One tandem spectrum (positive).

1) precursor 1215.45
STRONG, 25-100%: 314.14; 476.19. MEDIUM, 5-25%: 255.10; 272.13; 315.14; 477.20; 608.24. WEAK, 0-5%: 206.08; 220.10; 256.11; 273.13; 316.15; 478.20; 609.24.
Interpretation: [2M+H]+ of C29H37NO13; a weak lead is CC(=O)N1CCc2ccc(O)c(OC3OC(COC4OCC(O)(CO)C4O)C(O)C(O)C3O)c2C1Cc1ccc(O)cc1 or something close to it. This ion alone may not settle the call. Retention 2.4 min.

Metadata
Acquired on: Maxis II HD Bruker q-TOF
Run type: standard
Data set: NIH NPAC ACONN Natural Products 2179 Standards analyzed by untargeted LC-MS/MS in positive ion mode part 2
